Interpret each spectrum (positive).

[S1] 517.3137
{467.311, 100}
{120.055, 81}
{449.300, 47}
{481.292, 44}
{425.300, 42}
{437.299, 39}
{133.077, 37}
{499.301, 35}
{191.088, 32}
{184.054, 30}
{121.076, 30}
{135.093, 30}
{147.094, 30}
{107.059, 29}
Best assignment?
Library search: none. Formula: undetermined. Precursor loses H2O to 499.301, 2 H2O to 481.292. Fragments with one fitting formula: 121.076 C7H9N2+, 120.055 C6H6N3+. Observed at 337 s.

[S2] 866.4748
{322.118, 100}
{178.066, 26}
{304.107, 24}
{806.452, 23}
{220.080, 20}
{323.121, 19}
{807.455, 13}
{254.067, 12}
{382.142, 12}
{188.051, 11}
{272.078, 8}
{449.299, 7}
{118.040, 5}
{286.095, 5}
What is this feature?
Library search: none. Formula: undetermined. Precursor loses C2H4O2 to 806.452. Fragments with one fitting formula: 118.040 C6H4N3+. Observed at 306 s.

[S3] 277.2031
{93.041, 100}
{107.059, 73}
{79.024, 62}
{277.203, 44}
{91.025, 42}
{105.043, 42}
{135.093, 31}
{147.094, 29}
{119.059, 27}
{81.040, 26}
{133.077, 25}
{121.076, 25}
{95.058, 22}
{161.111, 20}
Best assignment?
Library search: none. Formula: undetermined. Fragments with one fitting formula: 121.076 C7H9N2+, 119.059 C7H7N2+. Observed at 311 s.

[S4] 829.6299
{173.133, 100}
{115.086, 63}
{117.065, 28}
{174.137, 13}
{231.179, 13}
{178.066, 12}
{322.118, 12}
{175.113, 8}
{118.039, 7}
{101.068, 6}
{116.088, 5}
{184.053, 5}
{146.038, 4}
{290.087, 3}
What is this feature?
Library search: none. Formula: undetermined. Fragments with one fitting formula: 173.133 C13H17+, 115.086 C5H11N2O+. Observed at 375 s.

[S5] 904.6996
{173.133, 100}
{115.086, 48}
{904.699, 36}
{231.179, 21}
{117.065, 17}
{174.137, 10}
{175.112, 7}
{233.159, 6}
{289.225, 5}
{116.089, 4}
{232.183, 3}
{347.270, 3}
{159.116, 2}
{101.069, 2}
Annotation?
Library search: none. Formula: undetermined. Fragments with one fitting formula: 173.133 C13H17+, 117.065 C4H9N2O2+, 115.086 C5H11N2O+. Observed at 381 s.

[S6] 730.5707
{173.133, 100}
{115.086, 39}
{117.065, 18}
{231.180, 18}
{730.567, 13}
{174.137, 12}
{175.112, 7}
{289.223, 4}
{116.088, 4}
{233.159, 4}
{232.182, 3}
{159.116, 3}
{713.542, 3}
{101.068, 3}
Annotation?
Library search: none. Formula: undetermined. Fragments with one fitting formula: 173.133 C13H17+, 115.086 C5H11N2O+. Observed at 353 s.

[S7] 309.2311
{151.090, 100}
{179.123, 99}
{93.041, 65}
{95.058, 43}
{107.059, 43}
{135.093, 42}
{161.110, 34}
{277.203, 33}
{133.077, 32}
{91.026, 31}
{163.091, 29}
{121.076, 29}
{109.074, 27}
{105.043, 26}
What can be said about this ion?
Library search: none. Formula: undetermined. Precursor loses CH4O to 277.203. Fragments with one fitting formula: 121.076 C7H9N2+. Observed at 346 s.

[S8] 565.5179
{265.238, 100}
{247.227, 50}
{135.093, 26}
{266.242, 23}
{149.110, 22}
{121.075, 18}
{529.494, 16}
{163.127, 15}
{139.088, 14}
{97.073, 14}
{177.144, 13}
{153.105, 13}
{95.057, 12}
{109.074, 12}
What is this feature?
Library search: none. Formula: undetermined. Precursor loses 2 H2O to 529.494. Observed at 378 s.

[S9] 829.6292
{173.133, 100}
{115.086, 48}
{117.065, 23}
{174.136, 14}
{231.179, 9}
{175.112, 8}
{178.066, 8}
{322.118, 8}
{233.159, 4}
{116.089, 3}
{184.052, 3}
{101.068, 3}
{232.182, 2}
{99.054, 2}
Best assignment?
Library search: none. Formula: undetermined. Fragments with one fitting formula: 173.133 C13H17+, 117.065 C4H9N2O2+. Observed at 373 s.

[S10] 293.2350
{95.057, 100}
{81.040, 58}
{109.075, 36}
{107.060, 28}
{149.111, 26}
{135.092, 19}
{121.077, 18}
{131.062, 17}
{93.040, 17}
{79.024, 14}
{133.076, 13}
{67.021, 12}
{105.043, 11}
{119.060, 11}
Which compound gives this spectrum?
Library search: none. Formula: undetermined. Fragments with one fitting formula: 133.076 C8H9N2+. Observed at 343 s.

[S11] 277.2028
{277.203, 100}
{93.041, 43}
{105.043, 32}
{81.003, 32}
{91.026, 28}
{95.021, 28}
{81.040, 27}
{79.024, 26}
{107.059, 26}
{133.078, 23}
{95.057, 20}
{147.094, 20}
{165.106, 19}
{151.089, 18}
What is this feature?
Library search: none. Formula: undetermined. Observed at 315 s.

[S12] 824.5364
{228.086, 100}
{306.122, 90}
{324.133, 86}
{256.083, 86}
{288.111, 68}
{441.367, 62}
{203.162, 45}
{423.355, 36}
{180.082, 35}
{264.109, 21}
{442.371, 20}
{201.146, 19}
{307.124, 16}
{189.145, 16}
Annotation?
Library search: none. Formula: undetermined. Observed at 349 s.

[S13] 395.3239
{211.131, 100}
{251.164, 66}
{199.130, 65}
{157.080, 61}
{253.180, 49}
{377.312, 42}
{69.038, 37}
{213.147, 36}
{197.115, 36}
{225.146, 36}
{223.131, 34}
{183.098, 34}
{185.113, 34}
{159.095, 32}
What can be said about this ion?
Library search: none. Formula: undetermined. Precursor loses H2O to 377.312. Observed at 352 s.

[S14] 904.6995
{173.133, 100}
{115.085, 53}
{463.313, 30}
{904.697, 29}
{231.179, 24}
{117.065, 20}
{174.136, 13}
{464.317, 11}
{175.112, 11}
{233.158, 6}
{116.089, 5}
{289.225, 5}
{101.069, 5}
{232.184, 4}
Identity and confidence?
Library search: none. Formula: undetermined. Fragments with one fitting formula: 173.133 C13H17+, 117.065 C4H9N2O2+. Observed at 384 s.

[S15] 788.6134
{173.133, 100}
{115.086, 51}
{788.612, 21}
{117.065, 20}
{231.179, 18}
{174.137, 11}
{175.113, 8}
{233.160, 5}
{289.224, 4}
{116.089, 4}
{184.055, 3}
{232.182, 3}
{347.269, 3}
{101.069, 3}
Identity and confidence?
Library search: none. Formula: undetermined. Fragments with one fitting formula: 173.133 C13H17+, 117.065 C4H9N2O2+, 115.086 C5H11N2O+. Observed at 365 s.

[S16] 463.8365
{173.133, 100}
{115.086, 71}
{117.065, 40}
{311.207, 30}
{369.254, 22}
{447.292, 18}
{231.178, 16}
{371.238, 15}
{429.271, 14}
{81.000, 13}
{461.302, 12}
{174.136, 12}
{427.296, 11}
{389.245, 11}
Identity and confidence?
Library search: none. Formula: undetermined. Fragments with one fitting formula: 173.133 C13H17+, 117.065 C4H9N2O2+. Observed at 383 s.

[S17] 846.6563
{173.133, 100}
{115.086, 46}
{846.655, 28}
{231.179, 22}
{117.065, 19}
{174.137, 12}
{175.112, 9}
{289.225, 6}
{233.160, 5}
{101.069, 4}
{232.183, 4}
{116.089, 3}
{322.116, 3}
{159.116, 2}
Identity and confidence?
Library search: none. Formula: undetermined. Fragments with one fitting formula: 173.133 C13H17+, 117.065 C4H9N2O2+. Observed at 371 s.

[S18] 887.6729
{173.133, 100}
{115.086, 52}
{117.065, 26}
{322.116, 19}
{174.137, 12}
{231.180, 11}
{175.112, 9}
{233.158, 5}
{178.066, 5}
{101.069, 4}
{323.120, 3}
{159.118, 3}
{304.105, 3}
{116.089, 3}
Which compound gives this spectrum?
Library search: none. Formula: undetermined. Fragments with one fitting formula: 173.133 C13H17+, 117.065 C4H9N2O2+, 115.086 C5H11N2O+. Observed at 381 s.

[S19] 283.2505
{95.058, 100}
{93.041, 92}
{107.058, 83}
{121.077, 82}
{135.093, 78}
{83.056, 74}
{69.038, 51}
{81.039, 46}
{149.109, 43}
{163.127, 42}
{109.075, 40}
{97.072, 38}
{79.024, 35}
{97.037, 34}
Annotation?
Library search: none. Formula: undetermined. Observed at 379 s.

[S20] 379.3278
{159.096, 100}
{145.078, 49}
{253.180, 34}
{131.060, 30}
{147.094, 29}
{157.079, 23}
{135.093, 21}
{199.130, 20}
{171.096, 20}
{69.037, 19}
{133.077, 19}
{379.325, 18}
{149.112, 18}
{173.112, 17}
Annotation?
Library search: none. Formula: undetermined. Fragments with one fitting formula: 131.060 C8H7N2+. Observed at 368 s.

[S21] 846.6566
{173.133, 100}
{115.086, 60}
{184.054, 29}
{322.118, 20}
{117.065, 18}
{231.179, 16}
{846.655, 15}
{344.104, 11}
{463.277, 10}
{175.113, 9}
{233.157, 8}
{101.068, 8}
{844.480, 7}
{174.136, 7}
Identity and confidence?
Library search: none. Formula: undetermined. Fragments with one fitting formula: 173.133 C13H17+, 117.065 C4H9N2O2+. Observed at 376 s.

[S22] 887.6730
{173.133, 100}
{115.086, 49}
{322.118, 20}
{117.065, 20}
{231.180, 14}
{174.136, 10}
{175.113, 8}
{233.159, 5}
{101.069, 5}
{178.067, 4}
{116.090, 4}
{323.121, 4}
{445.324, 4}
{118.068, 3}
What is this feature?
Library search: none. Formula: undetermined. Fragments with one fitting formula: 173.133 C13H17+, 117.065 C4H9N2O2+, 115.086 C5H11N2O+. Observed at 383 s.

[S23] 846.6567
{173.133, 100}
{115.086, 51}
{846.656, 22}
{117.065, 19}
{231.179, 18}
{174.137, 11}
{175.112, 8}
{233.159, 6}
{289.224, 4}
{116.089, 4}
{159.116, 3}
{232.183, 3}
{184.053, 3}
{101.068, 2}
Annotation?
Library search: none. Formula: undetermined. Fragments with one fitting formula: 173.133 C13H17+, 117.065 C4H9N2O2+. Observed at 374 s.

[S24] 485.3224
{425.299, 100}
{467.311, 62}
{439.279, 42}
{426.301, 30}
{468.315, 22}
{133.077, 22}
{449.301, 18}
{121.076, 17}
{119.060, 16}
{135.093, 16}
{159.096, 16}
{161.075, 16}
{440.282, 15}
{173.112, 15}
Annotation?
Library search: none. Formula: undetermined. Precursor loses H2O to 467.311, 2 H2O to 449.301, C2H6O to 439.279, C2H4O2 to 425.299. Fragments with one fitting formula: 121.076 C7H9N2+, 119.060 C7H7N2+. Observed at 338 s.

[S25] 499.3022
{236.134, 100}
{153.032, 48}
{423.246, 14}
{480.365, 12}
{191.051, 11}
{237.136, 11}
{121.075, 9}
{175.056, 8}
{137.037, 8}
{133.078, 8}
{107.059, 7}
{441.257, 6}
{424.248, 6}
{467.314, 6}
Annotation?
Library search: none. Formula: undetermined. Fragments with one fitting formula: 121.075 C7H9N2+. Observed at 337 s.

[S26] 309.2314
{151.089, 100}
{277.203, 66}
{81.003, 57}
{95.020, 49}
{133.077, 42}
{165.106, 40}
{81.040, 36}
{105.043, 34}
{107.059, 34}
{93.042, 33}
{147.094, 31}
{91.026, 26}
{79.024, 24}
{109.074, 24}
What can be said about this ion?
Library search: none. Formula: undetermined. Observed at 349 s.

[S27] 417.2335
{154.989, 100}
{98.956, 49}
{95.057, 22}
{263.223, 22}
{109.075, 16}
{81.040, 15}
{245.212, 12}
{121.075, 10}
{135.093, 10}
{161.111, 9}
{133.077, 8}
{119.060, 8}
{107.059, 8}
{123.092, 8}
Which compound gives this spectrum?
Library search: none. Formula: undetermined. Fragments with one fitting formula: 123.092 C7H11N2+, 121.075 C7H9N2+, 119.060 C7H7N2+. Observed at 299 s.

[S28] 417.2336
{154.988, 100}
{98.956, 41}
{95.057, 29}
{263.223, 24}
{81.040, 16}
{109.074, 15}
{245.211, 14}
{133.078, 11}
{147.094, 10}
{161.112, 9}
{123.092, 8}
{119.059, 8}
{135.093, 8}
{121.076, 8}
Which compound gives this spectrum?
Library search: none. Formula: undetermined. Fragments with one fitting formula: 123.092 C7H11N2+, 121.076 C7H9N2+. Observed at 300 s.

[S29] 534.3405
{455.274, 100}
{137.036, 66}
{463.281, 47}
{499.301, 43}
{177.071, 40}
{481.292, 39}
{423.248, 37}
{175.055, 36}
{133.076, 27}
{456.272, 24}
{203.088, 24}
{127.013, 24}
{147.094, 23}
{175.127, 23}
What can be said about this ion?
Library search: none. Formula: undetermined. Precursor loses H2O + NH3 to 499.301. Fragments with one fitting formula: 133.076 C8H9N2+. Observed at 332 s.

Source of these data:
Source given for the study: Several mushrooms species
Instrument: impact HD
Run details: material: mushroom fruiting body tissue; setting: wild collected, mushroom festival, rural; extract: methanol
Project: Mount Pisgah Mushrooms 2019 Samples
Tags: Mushrooms, Mount Pisgah
